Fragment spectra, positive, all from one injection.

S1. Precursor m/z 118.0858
30-100%:
58.065 [C3H8N+ (C2H4O2 lost)]
5-30%:
59.064; 59.928
Identity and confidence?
Composition C5H12NO2+; not identified further. Estimated probability 0.99. Observed at 23 s.

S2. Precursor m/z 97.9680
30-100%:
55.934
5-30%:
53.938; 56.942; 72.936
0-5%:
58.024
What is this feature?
Likely inorganic or metal-containing ion. Estimated probability 0.80. Observed at 24 s.

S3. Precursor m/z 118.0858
30-100%:
57.059; 58.066 [C3H8N+ (C2H4O2 lost)]
0-5%:
55.719; 58.307
Which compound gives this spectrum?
Composition C5H12NO2+; not identified further. This scan alone may not settle the call. Estimated probability 0.96. Observed at 24 s.

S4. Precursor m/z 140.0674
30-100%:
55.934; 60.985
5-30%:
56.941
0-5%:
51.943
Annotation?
Composition C5H11NNaO2+; not identified further. Another ion of the same compound would help confirm this. Some main peaks are unassigned, so the spectrum may be mixed. Observed at 27 s.

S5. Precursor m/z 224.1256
30-100%:
51.023 [C4H3+]; 77.038 [C6H5+]; 91.052
5-30%:
55.932; 58.064 [C3H8N+]; 65.036; 72.936; 78.043; 79.051; 102.044; 206.971
0-5%:
52.949
Identity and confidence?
Composition C12H18NO3+; not identified further. This scan alone may not settle the call. Estimated probability 0.96. Observed at 31 s.

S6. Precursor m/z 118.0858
30-100%:
58.064 [C3H8N+ (C2H4O2 lost)]
5-30%:
50.013; 51.938; 55.931; 56.049 [C3H6N+ (C2H6O2 lost)]; 90.901
Annotation?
Composition C5H12NO2+; not identified further. This scan alone may not settle the call. Estimated probability 0.98. Observed at 32 s.

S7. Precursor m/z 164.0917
30-100%:
65.012 [C3HN2+ (C4H9N3 lost)]; 65.038; 66.022; 79.027
5-30%:
51.009; 51.022 [C4H3+]; 52.017 [C3H2N+]; 53.015 [C2HN2+]; 55.029 [C2H3N2+]; 57.936; 60.982; 67.025; 67.039; 77.014 [C4HN2+ (C3H9N3 lost)]; 81.040; 81.959; 93.031; 93.055; 94.040 [C4H4N3+ (C3H6N2 lost)]
Which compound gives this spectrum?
Likely formula C7H9N5 ([M+H]+, ion C7H10N5+). Estimated probability 0.87. Observed at 33 s.
Chance of each structure for C7H9N5 [M+H]+: 26% 6-dimethylaminopurine, CN(C)c1ncnc2nc[nH]c12; 3% 9H-Purin-6-amine, N,9-dimethyl-, CNc1ncnc2c1ncn2C; 71% something else

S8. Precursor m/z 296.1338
30-100%:
67.028 [C3H3N2+]; 71.060 [C3H7N2+]; 120.042; 121.049; 122.058
5-30%:
51.940; 55.017 [C3H3O+]; 57.031; 61.029 [C2H5O2+]; 66.020; 71.012 [C3H3O2+]; 73.025; 81.034 [C5H5O+]; 82.040 [C3H4N3+]; 83.058; 92.026; 93.031; 94.038 [C4H4N3+]; 96.056 [C4H6N3+]; 107.048 [C7H7O+]; 108.050; 119.034; 123.066; 148.057; 149.069 [C8H9N2O+]; 162.082; 162.914; 164.091
Best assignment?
Likely N6,N6-Dimethyladenosine, CN(C)c1ncnc2c1ncn2C1OC(CO)C(O)C1O or a close isomer (C12H17N5O4, [M+H]+). Estimated probability 0.88. Observed at 41 s.
Chance of each structure for C12H17N5O4 [M+H]+: 31% N6,N6-Dimethyladenosine, CN(C)c1ncnc2c1ncn2C1OC(CO)C(O)C1O; 69% something else

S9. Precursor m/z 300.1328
30-100%:
77.038 [C6H5+]
5-30%:
51.022 [C4H3+]; 78.040; 91.053 [C7H7+]; 92.049 [C6H6N+]; 93.058; 118.064 [C8H8N+]; 136.071 [C3H10N3O3+]
0-5%:
52.949; 53.037; 55.052; 58.065; 65.039; 67.048; 117.058; 119.062
What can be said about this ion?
Likely formula C16H17N3O3 ([M+H]+, ion C16H18N3O3+). Estimated probability 0.77. Observed at 45 s.

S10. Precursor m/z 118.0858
30-100%:
58.065 [C3H8N+ (C2H4O2 lost)]
5-30%:
55.934; 71.930
What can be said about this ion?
Composition C5H12NO2+; not identified further. Class: Carboxylic acids and derivatives. Estimated probability 0.97. Observed at 50 s.

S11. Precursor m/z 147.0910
30-100%:
51.023 [C4H3+ (C5H8N2 lost)]; 77.039 [C6H5+ phenyl]
5-30%:
52.027; 63.023 [C5H3+ (C4H8N2 lost)]; 65.038 [C5H5+ (C4H6N2 lost)]; 67.037; 102.033 [C7H4N+ (C2H7N lost)]; 104.049 [C7H6N+ (C2H5N lost)]; 118.063 [C8H8N+ (CH3N lost)]; 131.058
0-5%:
53.040; 66.035; 78.043; 79.029; 89.027; 90.032; 91.053 [C7H7+ (C2H4N2 lost)]; 132.064; 133.057
What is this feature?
[M+H]+ of C9H10N2, probably Dimethylbenzimidazole, Cc1cc2nc[nH]c2cc1C. Estimated probability 0.72. Observed at 54 s.
Chance of each structure for C9H10N2 [M+H]+: 72% Dimethylbenzimidazole, Cc1cc2nc[nH]c2cc1C; 28% something else

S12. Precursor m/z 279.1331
30-100%:
131.059 [C8H7N2+]; 132.066 [C5H10NO3+]
5-30%:
51.023 [C4H3+]; 77.038 [C6H5+ phenyl]; 93.070 [C7H9+]; 104.048 [C7H6N+]; 120.080 [C8H10N+]; 133.067; 145.075 [C9H9N2+ (piece *n1cnc2cc(C)c(C)cc21)]; 147.090 [C9H11N2+ (piece *n1cnc2cc(C)c(C)cc21)]; 148.094
0-5%:
57.033 [C3H5O+]; 69.031; 71.012; 73.028; 79.053 [C6H7+]; 89.038; 91.056; 103.053 [C8H7+]; 106.065; 116.931; 119.054; 146.080
Which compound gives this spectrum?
[M+H]+ of C14H18N2O4, probably alpha-ribazole, Cc1cc2ncn(C3OC(CO)C(O)C3O)c2cc1C. Class: Nucleoside and nucleotide analogues. Estimated probability 0.77. Observed at 54 s.
Chance of each structure for C14H18N2O4 [M+H]+: 77% alpha-ribazole, Cc1cc2ncn(C3OC(CO)C(O)C3O)c2cc1C; 4% 2-(5,6-dimethylbenzimidazol-1-yl)oxane-3,4,5-triol, Cc1cc2ncn(C3OCC(O)C(O)C3O)c2cc1C; 19% something else

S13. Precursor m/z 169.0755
30-100%:
63.022 [C5H3+]; 89.037 [C7H5+ (C4H4N2 lost)]
5-30%:
51.022 [C4H3+]; 52.032; 62.015; 64.030; 65.037 [C5H5+]; 75.020; 76.025; 78.043; 86.014; 88.015; 88.029; 90.041; 113.039 [C9H5+ (C2H4N2 lost)]; 114.045; 115.051; 116.051; 140.048 [C10H6N+ (CH3N lost)]; 141.058
0-5%:
53.011; 55.027; 59.998; 61.007; 74.017; 87.022; 98.015; 99.022
Annotation?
[M+H]+ of C11H8N2; best candidate, uncertain: Norharman, c1ccc2c(c1)[nH]c1cnccc12. Estimated probability 0.53. Observed at 63 s.
Chance of each structure for C11H8N2 [M+H]+: 53% Norharman, c1ccc2c(c1)[nH]c1cnccc12; 4% C1=Cc2c[nH]c3cccc(c23)C=N1; 43% something else

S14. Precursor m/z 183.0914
30-100%:
63.023 [C5H3+]; 115.053 [C9H7+ (C3H4N2 lost)]
5-30%:
50.016; 51.024 [C4H3+]; 52.025; 55.053 [C4H7+]; 56.048; 62.013; 65.038 [C5H5+]; 66.038; 74.010; 75.023; 77.039 [C6H5+]; 79.053 [C6H7+]; 87.021; 88.029; 89.034; 90.049; 101.038 [C8H5+ (C4H6N2 lost)]; 103.039; 116.059; 126.042; 128.045; 128.060; 154.063; 165.042
0-5%:
55.027 [C2H3N2+]; 129.049
Annotation?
[M+H]+ of C12H10N2; best candidate, uncertain: Harman, Cc1nccc2c1[nH]c1ccccc12. Estimated probability 0.50. Observed at 68 s.
Chance of each structure for C12H10N2 [M+H]+: 50% Harman, Cc1nccc2c1[nH]c1ccccc12; 3% Marinoquinoline A, Cc1nc2ccccc2c2cc[nH]c12; 47% something else

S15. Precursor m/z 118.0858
30-100%:
50.015; 51.022 [C4H3+ (CH9NO2 lost)]; 58.064 [C3H8N+ (C2H4O2 lost)]
5-30%:
64.976; 74.014; 75.011; 78.003
0-5%:
60.065
Which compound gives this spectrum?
Best ion formula, uncertain: C5H12NO2+. Class: Carboxylic acids and derivatives. Estimated probability 0.67. Observed at 69 s.

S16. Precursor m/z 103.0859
30-100%:
50.014; 62.016
5-30%:
51.023 [C4H3+ (H8N2O lost)]
0-5%:
55.001
What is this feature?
Likely formula C4H10N2O ([M+H]+, ion C4H11N2O+). Estimated probability 0.74. Observed at 70 s.

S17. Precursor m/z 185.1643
30-100%:
55.053 [C4H7+]; 89.035
5-30%:
58.029 [C2H4NO+]; 63.024 [C5H3+]; 79.052
0-5%:
91.053
Best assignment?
Best ion formula, uncertain: C10H21N2O+. This scan alone may not settle the call. Estimated probability 0.72. Observed at 71 s.

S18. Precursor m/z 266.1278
30-100%:
65.038 [C5H5+]; 77.038 [C6H5+]; 92.048 [C6H6N+]
5-30%:
51.023 [C4H3+]; 55.018 [C3H3O+]; 55.058; 66.043; 78.049; 91.051; 97.075 [C5H9N2+]; 104.050 [C7H6N+]; 114.056; 119.046; 127.057; 140.048 [C10H6N+]
0-5%:
52.025; 56.967; 67.050; 91.036; 93.060; 115.046; 148.074 [C9H10NO+]; 167.067; 219.091 [C15H11N2+ (CH5NO lost)]
Best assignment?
Likely formula C16H15N3O ([M+H]+, ion C16H16N3O+). Estimated probability 0.70. Observed at 71 s.

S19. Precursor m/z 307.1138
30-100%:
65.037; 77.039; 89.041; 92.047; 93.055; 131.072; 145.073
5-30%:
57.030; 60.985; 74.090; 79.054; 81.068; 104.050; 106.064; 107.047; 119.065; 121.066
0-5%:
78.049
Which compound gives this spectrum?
Formula candidates: C12H23N2O3S2+ (82% of fragment height). By mass alone: 104.050 C7H6N+, 79.054 C6H7+, 77.039 C6H5+. Observed at 74 s.

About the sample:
Source: Antarctic bacteria
Acquired on: Agilent QTOF
Study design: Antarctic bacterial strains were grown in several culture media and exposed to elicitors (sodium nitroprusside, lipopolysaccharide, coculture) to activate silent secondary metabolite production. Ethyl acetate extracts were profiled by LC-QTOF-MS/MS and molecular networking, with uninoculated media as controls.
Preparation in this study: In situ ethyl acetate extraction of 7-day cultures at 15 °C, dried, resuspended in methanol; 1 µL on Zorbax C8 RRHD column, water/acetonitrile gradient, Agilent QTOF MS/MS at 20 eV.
This injection: medium: ES
Dataset: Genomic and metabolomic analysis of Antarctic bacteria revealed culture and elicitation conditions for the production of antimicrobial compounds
